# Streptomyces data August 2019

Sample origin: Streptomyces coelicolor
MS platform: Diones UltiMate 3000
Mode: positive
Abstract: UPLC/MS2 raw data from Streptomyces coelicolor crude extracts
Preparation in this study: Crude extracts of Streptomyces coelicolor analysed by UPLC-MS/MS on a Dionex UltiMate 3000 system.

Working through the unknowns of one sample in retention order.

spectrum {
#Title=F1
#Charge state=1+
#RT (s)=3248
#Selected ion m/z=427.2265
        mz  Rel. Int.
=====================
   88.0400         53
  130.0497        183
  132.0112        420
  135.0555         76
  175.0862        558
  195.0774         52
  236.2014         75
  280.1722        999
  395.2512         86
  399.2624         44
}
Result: By mass alone: 130.0497 C5H8NO3+, 88.0400 C3H6NO2+. Tentative formulas, best first: C21H35N2O5S+ 0.15. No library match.

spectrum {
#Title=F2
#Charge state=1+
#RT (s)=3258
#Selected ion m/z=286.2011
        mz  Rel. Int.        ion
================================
   70.0658         93   C4H8N+
   93.0701         80    C7H9+
   98.0601         67  C5H8NO+
  111.0806         69  C7H11O+
  120.0809        238  C8H10N+
  121.0649         63   C8H9O+
  138.0911        176 C8H12NO+
  139.0750        999 C8H11O2+
  167.0699        451
  245.1279        292
}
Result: Tentative composition C15H28NO4+. Estimated probability 0.62.

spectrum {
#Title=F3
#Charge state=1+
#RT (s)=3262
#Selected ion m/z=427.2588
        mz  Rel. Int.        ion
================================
   81.0705         39
   83.0860         45   C6H11+
   95.0859         78   C7H11+
  109.1013         71   C8H13+
  175.0862        999 C10H11N2O+
  197.1902         43 C13H25O+
  203.0807         49 C11H11N2O2+
  367.2374         49 C23H31N2O2+ (loss of C2H4O2)
  399.2637        101 C24H35N2O3+ (loss of CO)
  427.2584        253 C25H35N2O4+ precursor
}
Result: Tentative composition C25H35N2O4+. A better scan would help confirm this. Estimated probability 0.72.
Possible structures for C25H34N2O4 [M+H]+ (probability): 26% CCCCCCCCCCCC1=C(O)C(=O)C=C(Nc2ccc(NC(C)=O)cc2)C1=O | 74% none of these

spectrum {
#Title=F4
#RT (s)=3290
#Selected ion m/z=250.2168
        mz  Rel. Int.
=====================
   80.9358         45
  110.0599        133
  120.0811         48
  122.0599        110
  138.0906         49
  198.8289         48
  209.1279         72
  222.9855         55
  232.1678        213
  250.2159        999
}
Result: Tentative composition C16H28NO+. The call may need more than this one scan.

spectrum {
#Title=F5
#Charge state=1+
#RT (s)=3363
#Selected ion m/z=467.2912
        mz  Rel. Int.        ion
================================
   87.0541         47 C3H7N2O+
  118.1465         52
  138.0975         54
  185.1620         55
  276.1946         91 C17H26NO2+
  449.2794        863 C28H37N2O3+ (loss of H2O)
  467.2894        999 C28H39N2O4+ precursor
}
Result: Tentative composition C28H39N2O4+. Estimated probability 0.65.

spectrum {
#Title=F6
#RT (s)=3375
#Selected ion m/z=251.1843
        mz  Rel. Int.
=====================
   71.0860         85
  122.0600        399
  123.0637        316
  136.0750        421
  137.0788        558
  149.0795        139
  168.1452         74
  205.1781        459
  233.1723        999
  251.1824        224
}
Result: The ion is C15H24NO2+. The selected precursor is its M+1 isotope peak.

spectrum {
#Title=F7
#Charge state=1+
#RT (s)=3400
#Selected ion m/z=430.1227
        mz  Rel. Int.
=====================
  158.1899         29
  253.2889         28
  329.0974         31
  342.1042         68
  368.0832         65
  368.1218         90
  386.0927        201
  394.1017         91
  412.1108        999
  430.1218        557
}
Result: Neutral losses: H2O to 412.1108. Tentative formulas, best first: C24H20N3O3S+ 0.25. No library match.

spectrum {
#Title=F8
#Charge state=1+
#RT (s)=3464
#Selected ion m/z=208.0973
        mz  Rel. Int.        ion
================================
   81.1158         21
   84.9601         80
   91.8841         20
  116.0214         22
  120.0808        999 C8H10N+ (loss of C3H4O3)
  136.0758         49 C8H10NO+ (loss of C3H4O2)
  143.9958         22
  162.0910        122 C10H12NO+ (loss of CH2O2)
  166.0859        319 C9H12NO2+ (loss of C2H2O)
  190.1219         42
}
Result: [M+H]+ of C11H13NO3; best candidate, uncertain: N-acetylphenylalanine, CC(=O)NC(Cc1ccccc1)C(=O)O. Estimated probability 0.61.
Possible structures for C11H13NO3 [M+H]+ (probability): 61% N-acetylphenylalanine, CC(=O)NC(Cc1ccccc1)C(=O)O | 39% none of these

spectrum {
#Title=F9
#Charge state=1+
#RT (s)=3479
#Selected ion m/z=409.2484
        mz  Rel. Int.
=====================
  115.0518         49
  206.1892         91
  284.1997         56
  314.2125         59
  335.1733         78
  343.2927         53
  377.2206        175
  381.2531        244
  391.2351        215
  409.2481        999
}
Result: Neutral losses: H2O to 391.2351, CO to 381.2531, CH4O to 377.2206. Tentative formulas, best first: C25H33N2O3+ 0.82. The first would be C25H32N2O3 as [M+H]+. Assuming C25H33N2O3+: fragment formulas: 391.2351 C25H31N2O2+, 381.2531 C24H33N2O2+, 377.2206 C24H29N2O2+, 335.1733 C21H23N2O2+, 314.2125 C20H28NO2+, 284.1997 C19H26NO+, 206.1892 C14H24N+. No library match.

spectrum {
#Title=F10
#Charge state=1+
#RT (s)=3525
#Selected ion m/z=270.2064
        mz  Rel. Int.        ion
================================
   83.0497        999   C5H7O+
   83.0862        147   C6H11+
   95.0858        190   C7H11+
   97.1015        123   C7H13+
  109.1015        129   C8H13+
  175.1477        226 C13H19+ (loss of C2H9NO3)
  193.1583        197 C13H21O+ (loss of C2H7NO2)
  209.1898        423 C14H25O+ (loss of CH3NO2)
  210.1846        710 C13H24NO+ (loss of C2H4O2)
  252.1951        184 C15H26NO2+ (loss of H2O)
}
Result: Tentative composition C15H28NO3+. A better scan would help confirm this. Estimated probability 0.74.

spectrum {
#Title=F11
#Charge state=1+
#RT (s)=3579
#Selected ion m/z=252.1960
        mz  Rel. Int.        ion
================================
   86.0969        633  C5H12N+
   95.0859         84   C7H11+
   98.0604        110  C5H8NO+
  133.1008         63  C10H13+
  189.1634        122 C14H21+ (loss of CH5NO2)
  207.1740        348 C14H23O+ (loss of CH3NO)
  211.1435        999
  234.1846        120 C15H24NO+ (loss of H2O)
  235.1693        165 C15H23O2+ (loss of NH3)
  252.1955        173 C15H26NO2+ precursor
}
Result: The ion is C15H26NO2+. Estimated probability 1.00.

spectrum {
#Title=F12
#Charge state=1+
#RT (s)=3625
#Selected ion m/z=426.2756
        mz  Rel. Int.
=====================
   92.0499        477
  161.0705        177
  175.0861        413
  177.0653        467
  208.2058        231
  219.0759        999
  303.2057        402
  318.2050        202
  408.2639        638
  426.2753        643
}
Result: Neutral losses: H2O to 408.2639. Tentative formulas, best first: C25H36N3O3+ 0.79. The first would be C25H35N3O3 as [M+H]+. Assuming C25H36N3O3+: main product ions: 408.2639 C25H34N3O2+, 318.2050 C19H28NO3+, 303.2057 C18H27N2O2+, 219.0759 C11H11N2O3+, 208.2058 C14H26N+, 177.0653 C9H9N2O2+, 175.0861 C10H11N2O+, 161.0705 C9H9N2O+, 92.0499 C6H6N+. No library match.

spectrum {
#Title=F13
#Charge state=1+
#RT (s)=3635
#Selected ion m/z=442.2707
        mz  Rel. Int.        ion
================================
   60.9825         48
   91.8779         61
  253.0578         60
  315.2056        132 C19H27N2O2+
  343.2371        110 C21H31N2O2+ (loss of C4H5NO2)
  347.2323        145 C20H31N2O3+ (loss of C5H5NO)
  352.4045         50
  375.2261        132 C21H31N2O4+ (loss of C4H5N)
  381.1207         59
  425.2428        999 C25H33N2O4+ (loss of NH3)
}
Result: Tentative composition C25H36N3O4+. Estimated probability 0.90.

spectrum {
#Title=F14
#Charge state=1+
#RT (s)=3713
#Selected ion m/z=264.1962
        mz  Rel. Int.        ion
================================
   67.0496         63
   87.9814         63
   91.8759         76
   98.0209         64
  121.1017         75   C9H13+
  205.1588        115 C14H21O+ (loss of C2H5NO)
  246.1861        144 C16H24NO+ (loss of H2O)
  264.1951        999 C16H26NO2+ precursor
}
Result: C16H26NO2+; most likely C16H25NO2 as [M+H]+. No structure assigned. Estimated probability 0.75.
Possible structures for C16H25NO2 [M+H]+ (probability): 16% Fawcettimine, CC1CC2CC(=O)C3CCCN4CCCC23C4(O)C1 | 11% Lycodoline, CC1CC2CC(=O)C3CCCN4CCCC2(O)C34C1 | 8% Annofoline, CC1CC23C4CCCN2CCCC3C(CC4O)C1=O | 7% 6alpha-Hydroxylycopodine, CC1CC2C(O)C(=O)C3CCCN4CCCC2C34C1 | 58% none of these

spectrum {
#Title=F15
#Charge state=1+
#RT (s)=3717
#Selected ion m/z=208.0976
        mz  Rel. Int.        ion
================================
   84.9601         69
  102.9705         21
  120.0808        999 C8H10N+ (loss of C3H4O3)
  136.0754         32
  143.9971         20
  162.0910        121 C10H12NO+ (loss of CH2O2)
  166.0860        261 C9H12NO2+ (loss of C2H2O)
}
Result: [M+H]+ of C11H13NO3; best candidate, uncertain: N-acetylphenylalanine, CC(=O)NC(Cc1ccccc1)C(=O)O. Class: Carboxylic acids and derivatives. Estimated probability 0.61.
Possible structures for C11H13NO3 [M+H]+ (probability): 61% N-acetylphenylalanine, CC(=O)NC(Cc1ccccc1)C(=O)O | 39% none of these

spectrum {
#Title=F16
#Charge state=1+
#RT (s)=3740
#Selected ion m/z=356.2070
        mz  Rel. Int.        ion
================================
   71.0862         58   C5H11+
   91.8769         61
   96.0810         50  C6H10N+
   99.0808        136  C6H11O+
  212.1993         44 C13H26NO+
  220.1688        131 C14H22NO+
  238.1797        265 C14H24NO2+
  246.1482         67 C15H20NO2+
  294.2054        999 C17H28NO3+ (loss of CH2O3)
  320.1849         98 C18H26NO4+ (loss of 2 H2O)
}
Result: C18H30NO6+; most likely C18H29NO6 as [M+H]+. No structure assigned. Estimated probability 0.77.

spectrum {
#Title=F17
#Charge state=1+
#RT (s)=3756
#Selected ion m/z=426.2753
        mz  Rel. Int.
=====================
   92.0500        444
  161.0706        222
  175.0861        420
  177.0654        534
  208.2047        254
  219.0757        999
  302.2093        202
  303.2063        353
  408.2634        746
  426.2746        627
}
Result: Neutral losses: H2O to 408.2634. Tentative formulas, best first: C25H36N3O3+ 0.82. The first would be C25H35N3O3 as [M+H]+. Assuming C25H36N3O3+: main product ions: 408.2634 C25H34N3O2+, 303.2063 C18H27N2O2+, 302.2093 C19H28NO2+, 219.0757 C11H11N2O3+, 208.2047 C14H26N+, 177.0654 C9H9N2O2+, 175.0861 C10H11N2O+, 161.0706 C9H9N2O+, 92.0500 C6H6N+. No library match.

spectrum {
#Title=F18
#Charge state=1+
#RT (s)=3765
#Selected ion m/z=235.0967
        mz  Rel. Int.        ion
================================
   81.0014         48
  112.9179         56
  189.0906        370 C12H13O2+ (loss of CH2O2)
  217.0854        999 C13H13O3+ (loss of H2O)
  235.0955        108 C13H15O4+ precursor
}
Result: C13H15O4+; most likely C13H14O4 as [M+H]+. No structure assigned. Estimated probability 0.75.

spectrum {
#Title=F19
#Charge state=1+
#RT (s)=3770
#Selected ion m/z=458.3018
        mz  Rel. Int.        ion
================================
   91.8778         50
  204.1127        654 C11H14N3O+
  206.0919        155 C10H12N3O2+
  232.1074         53 C12H14N3O2+
  233.1158        107 C14H17O3+
  257.1140         64
  260.1027        353 C13H14N3O3+
  405.9064         50
  440.2884        104 C26H38N3O3+ (loss of H2O)
  458.3003        999 C26H40N3O4+ precursor
}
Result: The ion is C26H40N3O4+. A better scan would help confirm this. Estimated probability 0.94.

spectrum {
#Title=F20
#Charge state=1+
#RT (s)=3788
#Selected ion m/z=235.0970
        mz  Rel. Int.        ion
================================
   91.8837        130
  122.0023         60
  189.0908        476 C12H13O2+ (loss of CH2O2)
  217.0854        999 C13H13O3+ (loss of H2O)
}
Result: C13H15O4+; most likely C13H14O4 as [M+H]+. No structure assigned. Estimated probability 0.81.

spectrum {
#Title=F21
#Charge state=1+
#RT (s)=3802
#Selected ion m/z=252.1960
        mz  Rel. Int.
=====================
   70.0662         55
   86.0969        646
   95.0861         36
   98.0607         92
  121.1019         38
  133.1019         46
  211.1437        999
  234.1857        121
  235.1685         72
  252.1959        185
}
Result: The ion is C15H26NO2+. Much of the strong signal is not assigned to this ion.

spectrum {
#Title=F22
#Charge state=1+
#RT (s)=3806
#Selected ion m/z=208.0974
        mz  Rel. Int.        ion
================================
   84.9602         64
   91.8772         26
  107.8431         22
  120.0808        999 C8H10N+ (loss of C3H4O3)
  120.9818         23
  136.0754         45 C8H10NO+ (loss of C3H4O2)
  162.0913        102 C10H12NO+ (loss of CH2O2)
  166.0858        223 C9H12NO2+ (loss of C2H2O)
}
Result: [M+H]+ of C11H13NO3; best candidate, uncertain: N-acetylphenylalanine, CC(=O)NC(Cc1ccccc1)C(=O)O. Class: Carboxylic acids and derivatives. Estimated probability 0.61.
Possible structures for C11H13NO3 [M+H]+ (probability): 61% N-acetylphenylalanine, CC(=O)NC(Cc1ccccc1)C(=O)O | 39% none of these

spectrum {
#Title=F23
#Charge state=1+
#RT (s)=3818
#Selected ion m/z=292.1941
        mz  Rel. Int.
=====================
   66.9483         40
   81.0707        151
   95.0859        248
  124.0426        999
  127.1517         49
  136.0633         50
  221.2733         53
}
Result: By mass alone: 81.0707 C6H9+. Tentative formulas, best first: C14H30NO3S+ 0.43. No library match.

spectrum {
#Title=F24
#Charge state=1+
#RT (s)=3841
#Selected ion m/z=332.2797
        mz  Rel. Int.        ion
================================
   83.0860        157   C6H11+
   93.0703        114    C7H9+
   95.0859        339   C7H11+
  107.0854        240   C8H11+
  109.1014        226   C8H13+
  121.1012        226   C9H13+
  135.1165        999  C10H15+
  149.1321        131  C11H17+
  153.1269        269 C10H17O+
  191.1790        145
}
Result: C18H38NO4+; most likely C18H34O4 as [M+NH4]+. No structure assigned. Estimated probability 0.89.
Possible structures for C18H34O4 [M+NH4]+ (probability): 15% CC(C)CC(C)(C#CC(C)(CC(C)C)OCCO)OCCO | 85% none of these

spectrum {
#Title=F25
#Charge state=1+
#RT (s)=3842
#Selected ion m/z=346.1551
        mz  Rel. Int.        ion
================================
   68.8953         55
   74.9565         66
  282.3105         77
  291.1454        161
  306.1352        487
  319.1429        999 C20H19N2O2+ (loss of HCN)
  319.1761         89
  346.1557        195 C21H20N3O2+ precursor
}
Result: C21H20N3O2+; most likely C21H19N3O2 as [M+H]+. No structure assigned. Estimated probability 0.86.

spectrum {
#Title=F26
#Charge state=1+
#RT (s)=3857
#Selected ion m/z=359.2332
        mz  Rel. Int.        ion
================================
   67.0101         23
   70.0994         24
  134.0082         30
  284.2002        999 C19H26NO+ (loss of C2H5NO2)
  303.1199        204
  327.2055        101 C20H27N2O2+ (loss of CH4O)
}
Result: Tentative composition C21H31N2O3+. Estimated probability 0.61.

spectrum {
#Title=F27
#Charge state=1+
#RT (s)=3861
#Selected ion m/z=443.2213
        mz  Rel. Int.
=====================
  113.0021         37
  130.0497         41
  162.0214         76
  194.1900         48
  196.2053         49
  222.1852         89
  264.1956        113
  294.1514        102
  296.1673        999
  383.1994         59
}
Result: Tentative formulas, best first: C21H35N2O6S+ 0.13. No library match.

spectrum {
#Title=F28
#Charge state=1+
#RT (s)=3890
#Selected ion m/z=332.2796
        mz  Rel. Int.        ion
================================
   83.0859        154   C6H11+
   95.0858        440   C7H11+
   97.0651        128   C6H9O+
  107.0855        194   C8H11+
  109.1013        242   C8H13+
  121.1012        240   C9H13+
  135.1165        999  C10H15+
  153.1273        249 C10H17O+
  191.1788        166
  291.1921        228
}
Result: C18H38NO4+; most likely C18H34O4 as [M+NH4]+. No structure assigned. Estimated probability 0.87.
Possible structures for C18H34O4 [M+NH4]+ (probability): 15% CC(C)CC(C)(C#CC(C)(CC(C)C)OCCO)OCCO | 85% none of these

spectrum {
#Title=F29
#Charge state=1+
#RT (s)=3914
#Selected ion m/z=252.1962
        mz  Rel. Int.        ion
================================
   83.0860        166   C6H11+
   86.0970        623  C5H12N+
   95.0858        145   C7H11+
  119.0855        188   C9H11+
  133.1012        164  C10H13+
  189.1635        256 C14H21+ (loss of CH5NO2)
  211.1436        999
  234.1843        151 C15H24NO+ (loss of H2O)
  235.1689        127 C15H23O2+ (loss of NH3)
  252.1965        158 C15H26NO2+ precursor
}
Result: The ion is C15H26NO2+. Estimated probability 0.99.

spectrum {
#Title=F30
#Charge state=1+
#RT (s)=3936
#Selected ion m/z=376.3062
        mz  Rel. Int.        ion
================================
   83.0860        197   C6H11+
   89.0601        339
   95.0859        400   C7H11+
  107.0856        244   C8H11+
  109.1013        187   C8H13+
  121.1008        135   C9H13+
  135.1165        999  C10H15+
  151.0963        382 C6H15O4+
  153.1270        256 C10H17O+
  191.1785        250  C14H23+
}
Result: C20H42NO5+; most likely C20H38O5 as [M+NH4]+. No structure assigned. Estimated probability 0.84.
